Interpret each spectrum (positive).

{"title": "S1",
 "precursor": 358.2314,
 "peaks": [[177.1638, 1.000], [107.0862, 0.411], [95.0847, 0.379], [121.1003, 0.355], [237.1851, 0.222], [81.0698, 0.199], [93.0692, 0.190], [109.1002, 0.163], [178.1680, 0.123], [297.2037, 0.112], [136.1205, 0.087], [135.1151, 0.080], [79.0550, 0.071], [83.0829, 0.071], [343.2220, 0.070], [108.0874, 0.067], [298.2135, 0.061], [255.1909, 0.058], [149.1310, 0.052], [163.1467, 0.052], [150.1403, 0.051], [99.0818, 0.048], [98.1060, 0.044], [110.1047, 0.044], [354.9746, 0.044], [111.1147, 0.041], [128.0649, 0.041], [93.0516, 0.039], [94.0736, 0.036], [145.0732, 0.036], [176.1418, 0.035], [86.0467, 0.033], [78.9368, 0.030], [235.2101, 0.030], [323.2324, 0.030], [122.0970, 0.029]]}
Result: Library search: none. Formula: undetermined. By mass alone: 121.1003 C9H13+, 109.1002 C8H13+, 107.0862 C8H11+, 95.0847 C7H11+, 93.0692 C7H9+, 81.0698 C6H9+, 79.0550 C6H7+. tR 5.6 min.

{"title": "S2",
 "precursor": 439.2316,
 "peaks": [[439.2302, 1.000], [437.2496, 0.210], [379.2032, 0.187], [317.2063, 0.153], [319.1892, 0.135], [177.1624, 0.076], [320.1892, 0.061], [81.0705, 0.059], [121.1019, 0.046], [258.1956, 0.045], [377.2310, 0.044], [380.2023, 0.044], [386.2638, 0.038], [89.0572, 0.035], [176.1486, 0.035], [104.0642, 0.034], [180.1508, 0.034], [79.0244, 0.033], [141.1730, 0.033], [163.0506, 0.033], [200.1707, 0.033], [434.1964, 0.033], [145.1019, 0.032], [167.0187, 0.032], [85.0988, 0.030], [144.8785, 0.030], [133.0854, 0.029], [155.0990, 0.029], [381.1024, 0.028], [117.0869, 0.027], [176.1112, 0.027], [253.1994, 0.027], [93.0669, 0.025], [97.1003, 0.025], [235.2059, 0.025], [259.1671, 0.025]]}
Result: Tentative composition C21H36NaO8+. A better scan would help confirm this. tR 5.6 min.

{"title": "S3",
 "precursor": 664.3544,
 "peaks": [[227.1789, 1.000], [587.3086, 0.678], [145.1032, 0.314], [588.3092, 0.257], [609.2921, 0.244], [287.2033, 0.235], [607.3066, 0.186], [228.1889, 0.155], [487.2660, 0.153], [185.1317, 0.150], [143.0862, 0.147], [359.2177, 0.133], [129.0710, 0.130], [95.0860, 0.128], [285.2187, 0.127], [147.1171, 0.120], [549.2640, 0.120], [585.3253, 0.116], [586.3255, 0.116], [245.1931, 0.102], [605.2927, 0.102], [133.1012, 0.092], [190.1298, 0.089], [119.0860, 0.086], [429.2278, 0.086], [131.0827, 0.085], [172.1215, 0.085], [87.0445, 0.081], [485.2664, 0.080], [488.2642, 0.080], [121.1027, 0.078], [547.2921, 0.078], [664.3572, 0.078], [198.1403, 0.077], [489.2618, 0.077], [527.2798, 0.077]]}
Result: Tentative composition C31H54NO14+. Another ion of the same compound would help confirm this. tR 5.7 min.
Annotated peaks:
87.0445 = C4H7O2+
95.0860 = C7H11+
119.0860 = C9H11+
143.0862 = C11H11+
147.1171 = C11H15+
185.1317 = C14H17+
227.1789 = C17H23+
487.2660 = C28H39O7+
585.3253 = C30H49O11+ loss of CH5NO3
587.3086 = C29H47O12+ loss of C2H7NO2
664.3572 = C31H54NO14+ precursor

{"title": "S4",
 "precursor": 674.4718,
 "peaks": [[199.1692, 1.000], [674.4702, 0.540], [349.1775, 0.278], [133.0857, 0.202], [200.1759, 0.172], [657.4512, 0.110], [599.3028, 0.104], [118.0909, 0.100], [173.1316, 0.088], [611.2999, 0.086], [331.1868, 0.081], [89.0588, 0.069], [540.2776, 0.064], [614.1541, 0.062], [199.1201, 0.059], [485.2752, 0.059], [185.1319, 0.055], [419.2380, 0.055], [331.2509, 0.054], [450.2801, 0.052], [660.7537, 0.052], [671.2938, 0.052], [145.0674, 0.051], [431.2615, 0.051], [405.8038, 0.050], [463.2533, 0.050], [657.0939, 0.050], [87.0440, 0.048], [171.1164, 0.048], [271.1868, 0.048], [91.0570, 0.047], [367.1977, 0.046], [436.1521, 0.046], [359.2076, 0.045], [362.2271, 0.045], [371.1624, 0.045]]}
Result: Tentatively CCCCCCCCCC(=O)OCCOCCOCCOCCOCCOCCOCCOCCOCCOCCOCCO (C32H64O13, [M+NH4]+). A better scan would help confirm this. tR 5.6 min.
Annotated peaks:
87.0440 = C4H7O2+
89.0588 = C4H9O2+
171.1164 = C13H15+
173.1316 = C13H17+
185.1319 = C14H17+
199.1692 = C12H23O2+
349.1775 = C23H25O3+
359.2076 = C18H31O7+
674.4702 = C32H68NO13+ precursor
Possible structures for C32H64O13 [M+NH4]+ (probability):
0.62 CCCCCCCCCC(=O)OCCOCCOCCOCCOCCOCCOCCOCCOCCOCCOCCO
0.38 none of these

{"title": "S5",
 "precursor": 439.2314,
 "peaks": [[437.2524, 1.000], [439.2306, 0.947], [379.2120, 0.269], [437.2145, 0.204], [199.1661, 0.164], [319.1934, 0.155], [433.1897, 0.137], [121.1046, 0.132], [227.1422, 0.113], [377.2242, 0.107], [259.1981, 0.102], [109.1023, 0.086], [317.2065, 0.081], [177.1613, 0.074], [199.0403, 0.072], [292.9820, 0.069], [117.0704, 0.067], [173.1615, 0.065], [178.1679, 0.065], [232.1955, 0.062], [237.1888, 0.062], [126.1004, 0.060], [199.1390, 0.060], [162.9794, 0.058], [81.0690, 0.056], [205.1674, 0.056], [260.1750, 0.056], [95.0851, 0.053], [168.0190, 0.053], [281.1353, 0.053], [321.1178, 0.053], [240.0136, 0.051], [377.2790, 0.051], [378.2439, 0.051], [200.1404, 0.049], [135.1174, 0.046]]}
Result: Tentative composition C21H36NaO8+. A better scan would help confirm this. tR 5.6 min.

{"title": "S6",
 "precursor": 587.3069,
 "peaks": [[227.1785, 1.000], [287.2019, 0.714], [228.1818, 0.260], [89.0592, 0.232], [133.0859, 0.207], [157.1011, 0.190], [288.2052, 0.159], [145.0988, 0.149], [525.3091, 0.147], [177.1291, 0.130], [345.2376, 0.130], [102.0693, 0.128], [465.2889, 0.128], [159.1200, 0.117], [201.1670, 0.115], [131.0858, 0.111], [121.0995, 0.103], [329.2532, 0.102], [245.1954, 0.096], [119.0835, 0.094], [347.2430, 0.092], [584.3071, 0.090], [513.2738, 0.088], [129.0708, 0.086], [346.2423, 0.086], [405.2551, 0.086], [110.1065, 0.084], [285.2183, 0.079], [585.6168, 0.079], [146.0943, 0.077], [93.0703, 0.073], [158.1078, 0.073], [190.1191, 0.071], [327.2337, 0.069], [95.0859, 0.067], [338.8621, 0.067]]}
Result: Tentative composition C29H47O12+. A better scan would help confirm this. tR 5.7 min.

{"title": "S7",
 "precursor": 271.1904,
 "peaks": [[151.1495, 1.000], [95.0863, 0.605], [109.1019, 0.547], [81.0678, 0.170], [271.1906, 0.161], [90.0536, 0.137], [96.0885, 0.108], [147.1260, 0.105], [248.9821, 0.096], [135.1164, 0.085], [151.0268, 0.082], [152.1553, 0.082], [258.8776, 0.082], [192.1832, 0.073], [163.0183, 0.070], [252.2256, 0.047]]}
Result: Tentative composition C15H27O4+. A better scan would help confirm this. tR 5.7 min.

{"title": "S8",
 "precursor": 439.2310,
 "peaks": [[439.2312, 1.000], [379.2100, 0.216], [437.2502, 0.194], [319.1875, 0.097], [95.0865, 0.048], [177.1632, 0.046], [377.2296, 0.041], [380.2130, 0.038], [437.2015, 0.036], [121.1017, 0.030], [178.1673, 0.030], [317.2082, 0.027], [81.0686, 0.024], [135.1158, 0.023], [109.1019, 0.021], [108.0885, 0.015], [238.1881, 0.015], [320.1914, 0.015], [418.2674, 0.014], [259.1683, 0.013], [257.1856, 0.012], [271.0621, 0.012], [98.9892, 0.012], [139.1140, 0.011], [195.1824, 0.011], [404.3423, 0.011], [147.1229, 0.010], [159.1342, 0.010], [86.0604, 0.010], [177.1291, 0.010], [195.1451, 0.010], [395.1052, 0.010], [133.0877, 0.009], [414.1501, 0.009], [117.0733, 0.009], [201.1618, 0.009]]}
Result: Tentative composition C21H36NaO8+. A better scan would help confirm this. tR 5.6 min.
Annotated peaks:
109.1019 = C8H13+
121.1017 = C9H13+
135.1158 = C10H15+
177.1632 = C13H21+
257.1856 = C16H26NaO+
317.2082 = C18H30NaO3+
319.1875 = C17H28NaO4+
377.2296 = C20H34NaO5+ loss of CH2O3
439.2312 = C21H36NaO8+ precursor

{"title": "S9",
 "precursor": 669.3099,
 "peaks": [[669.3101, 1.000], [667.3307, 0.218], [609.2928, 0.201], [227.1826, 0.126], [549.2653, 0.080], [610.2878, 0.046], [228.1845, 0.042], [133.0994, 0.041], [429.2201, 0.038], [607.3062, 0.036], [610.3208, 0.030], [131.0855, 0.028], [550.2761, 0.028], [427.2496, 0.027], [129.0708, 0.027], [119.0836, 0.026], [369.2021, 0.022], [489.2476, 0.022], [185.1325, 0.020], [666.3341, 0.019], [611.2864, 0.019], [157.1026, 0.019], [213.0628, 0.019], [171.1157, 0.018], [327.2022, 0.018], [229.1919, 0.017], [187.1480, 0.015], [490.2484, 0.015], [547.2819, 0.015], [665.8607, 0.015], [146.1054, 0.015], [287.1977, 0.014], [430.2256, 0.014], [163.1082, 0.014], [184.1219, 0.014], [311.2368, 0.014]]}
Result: Tentative composition C31H50NaO14+. tR 5.7 min.

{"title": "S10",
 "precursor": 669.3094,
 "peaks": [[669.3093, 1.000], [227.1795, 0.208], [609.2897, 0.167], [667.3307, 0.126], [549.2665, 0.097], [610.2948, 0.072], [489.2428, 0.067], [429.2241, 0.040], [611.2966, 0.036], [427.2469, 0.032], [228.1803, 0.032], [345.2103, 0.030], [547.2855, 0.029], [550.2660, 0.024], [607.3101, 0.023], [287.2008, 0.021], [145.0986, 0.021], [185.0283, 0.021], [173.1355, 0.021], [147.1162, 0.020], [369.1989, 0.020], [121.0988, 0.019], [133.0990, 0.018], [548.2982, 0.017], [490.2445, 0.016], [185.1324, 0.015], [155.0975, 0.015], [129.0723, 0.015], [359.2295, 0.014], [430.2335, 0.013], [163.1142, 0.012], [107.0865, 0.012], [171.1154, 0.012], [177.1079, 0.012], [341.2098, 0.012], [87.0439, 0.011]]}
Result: Tentative composition C31H50NaO14+. tR 5.7 min.
Annotated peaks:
87.0439 = C4H7O2+
147.1162 = C11H15+
185.0283 = C4H9O8+
185.1324 = C14H17+
227.1795 = C17H23+
287.2008 = C19H27O2+
427.2469 = C24H36NaO5+
429.2241 = C23H34NaO6+
489.2428 = C25H38NaO8+
547.2855 = C28H44NaO9+
607.3101 = C30H48NaO11+ loss of CH2O3
669.3093 = C31H50NaO14+ precursor

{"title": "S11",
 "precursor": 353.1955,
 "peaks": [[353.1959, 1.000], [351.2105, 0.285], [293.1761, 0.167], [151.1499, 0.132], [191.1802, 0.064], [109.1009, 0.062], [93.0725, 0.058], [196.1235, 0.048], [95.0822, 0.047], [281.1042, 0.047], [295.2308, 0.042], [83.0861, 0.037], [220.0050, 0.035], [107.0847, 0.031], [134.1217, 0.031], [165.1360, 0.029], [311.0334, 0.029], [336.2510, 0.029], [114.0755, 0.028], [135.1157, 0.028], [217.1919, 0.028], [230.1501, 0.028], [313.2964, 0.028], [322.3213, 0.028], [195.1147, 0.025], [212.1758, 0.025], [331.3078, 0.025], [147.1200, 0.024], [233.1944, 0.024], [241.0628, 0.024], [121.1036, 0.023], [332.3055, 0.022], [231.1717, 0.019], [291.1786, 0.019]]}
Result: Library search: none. Formula: undetermined. By mass alone: 135.1157 C10H15+, 109.1009 C8H13+, 107.0847 C8H11+, 83.0861 C6H11+. tR 5.7 min.

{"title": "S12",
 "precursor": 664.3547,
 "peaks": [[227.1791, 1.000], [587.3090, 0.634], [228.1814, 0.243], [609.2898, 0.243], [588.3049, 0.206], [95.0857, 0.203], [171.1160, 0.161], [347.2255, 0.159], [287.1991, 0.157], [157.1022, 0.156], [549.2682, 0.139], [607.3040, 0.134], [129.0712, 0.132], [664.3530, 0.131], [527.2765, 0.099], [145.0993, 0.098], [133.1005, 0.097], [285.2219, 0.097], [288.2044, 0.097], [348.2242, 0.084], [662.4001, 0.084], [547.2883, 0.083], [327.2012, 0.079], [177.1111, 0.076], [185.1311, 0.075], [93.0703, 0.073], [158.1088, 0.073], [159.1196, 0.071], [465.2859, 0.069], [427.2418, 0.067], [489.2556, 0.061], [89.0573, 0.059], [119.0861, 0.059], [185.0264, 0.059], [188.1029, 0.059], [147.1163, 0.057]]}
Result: Tentative composition C31H54NO14+. Another ion of the same compound would help confirm this. tR 5.7 min.
Annotated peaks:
93.0703 = C7H9+
95.0857 = C7H11+
119.0861 = C9H11+
147.1163 = C11H15+
171.1160 = C13H15+
177.1111 = C8H17O4+
185.1311 = C14H17+
227.1791 = C17H23+
285.2219 = C20H29O+
287.1991 = C19H27O2+
327.2012 = C14H31O8+
347.2255 = C24H29NO+•
547.2883 = C30H43O9+
549.2682 = C29H41O10+
664.3530 = C31H54NO14+ precursor

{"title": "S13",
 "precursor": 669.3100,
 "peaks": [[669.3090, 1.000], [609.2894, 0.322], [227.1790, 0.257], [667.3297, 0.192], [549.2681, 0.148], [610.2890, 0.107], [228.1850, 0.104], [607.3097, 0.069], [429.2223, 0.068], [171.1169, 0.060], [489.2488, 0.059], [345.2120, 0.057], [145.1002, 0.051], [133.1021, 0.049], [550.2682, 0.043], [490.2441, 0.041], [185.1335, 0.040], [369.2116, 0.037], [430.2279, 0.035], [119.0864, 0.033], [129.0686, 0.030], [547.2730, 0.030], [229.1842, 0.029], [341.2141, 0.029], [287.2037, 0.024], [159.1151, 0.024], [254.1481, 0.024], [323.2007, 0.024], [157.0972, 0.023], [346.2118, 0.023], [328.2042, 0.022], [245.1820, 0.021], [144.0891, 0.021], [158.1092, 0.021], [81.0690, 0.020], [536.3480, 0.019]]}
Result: Tentative composition C31H50NaO14+. tR 5.7 min.
Annotated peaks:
81.0690 = C6H9+
129.0686 = C10H9+
145.1002 = C11H13+
171.1169 = C13H15+
227.1790 = C17H23+
323.2007 = C22H27O2+
369.2116 = C16H33O9+
429.2223 = C23H34NaO6+
607.3097 = C30H48NaO11+ loss of CH2O3
669.3090 = C31H50NaO14+ precursor

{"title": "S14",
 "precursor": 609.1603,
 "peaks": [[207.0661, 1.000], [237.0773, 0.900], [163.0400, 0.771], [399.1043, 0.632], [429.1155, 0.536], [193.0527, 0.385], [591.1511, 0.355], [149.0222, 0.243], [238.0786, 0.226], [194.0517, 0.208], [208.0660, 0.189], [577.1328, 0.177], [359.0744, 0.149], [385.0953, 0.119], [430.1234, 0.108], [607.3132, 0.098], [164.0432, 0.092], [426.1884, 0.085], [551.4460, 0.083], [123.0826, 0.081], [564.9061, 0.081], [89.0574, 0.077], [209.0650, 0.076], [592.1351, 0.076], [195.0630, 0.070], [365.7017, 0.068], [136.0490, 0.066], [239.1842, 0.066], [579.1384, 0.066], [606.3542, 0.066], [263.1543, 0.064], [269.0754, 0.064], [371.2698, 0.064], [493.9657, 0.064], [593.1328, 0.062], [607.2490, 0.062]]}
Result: Tentative composition C31H29O13+. A better scan would help confirm this. tR 5.6 min.

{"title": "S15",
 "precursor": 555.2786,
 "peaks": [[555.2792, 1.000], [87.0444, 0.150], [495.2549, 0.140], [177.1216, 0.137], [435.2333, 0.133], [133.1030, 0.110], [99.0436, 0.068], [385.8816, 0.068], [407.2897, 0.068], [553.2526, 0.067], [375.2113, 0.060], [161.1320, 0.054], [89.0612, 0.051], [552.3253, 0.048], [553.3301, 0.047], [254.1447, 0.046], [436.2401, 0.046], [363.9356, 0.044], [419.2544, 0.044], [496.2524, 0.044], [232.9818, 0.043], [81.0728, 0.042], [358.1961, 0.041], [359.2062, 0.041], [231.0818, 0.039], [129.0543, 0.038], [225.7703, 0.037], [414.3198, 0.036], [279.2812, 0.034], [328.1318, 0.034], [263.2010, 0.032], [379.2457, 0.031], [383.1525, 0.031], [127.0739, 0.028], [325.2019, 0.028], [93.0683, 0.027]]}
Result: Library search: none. Formula: undetermined. Mass differences fit C2H4O2 to 495.2549, C6H8O6 to 379.2457. By mass alone: 161.1320 C12H17+, 87.0444 C4H7O2+. tR 5.7 min.

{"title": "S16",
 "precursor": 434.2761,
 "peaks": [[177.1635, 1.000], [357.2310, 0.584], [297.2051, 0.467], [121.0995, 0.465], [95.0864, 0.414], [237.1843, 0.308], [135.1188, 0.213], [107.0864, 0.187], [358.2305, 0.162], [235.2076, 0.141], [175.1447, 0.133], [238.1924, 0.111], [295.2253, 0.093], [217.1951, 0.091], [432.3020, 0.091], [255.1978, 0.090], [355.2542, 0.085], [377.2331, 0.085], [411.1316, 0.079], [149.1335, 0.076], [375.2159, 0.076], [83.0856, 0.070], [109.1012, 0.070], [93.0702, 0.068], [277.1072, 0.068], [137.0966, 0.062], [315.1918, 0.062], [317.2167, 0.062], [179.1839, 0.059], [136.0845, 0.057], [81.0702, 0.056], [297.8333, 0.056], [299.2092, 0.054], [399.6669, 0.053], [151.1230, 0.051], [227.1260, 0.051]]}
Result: Tentative composition C21H40NO8+. A better scan would help confirm this. tR 5.6 min.

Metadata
Species: Homo sapiens
Instrument: maXis impact HD
Run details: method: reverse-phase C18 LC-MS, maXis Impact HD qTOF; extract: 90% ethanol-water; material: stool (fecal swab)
Title: American Gut Phase 1 - Metabolomics
Keywords: human, stool, fecal, metabolome
MassIVE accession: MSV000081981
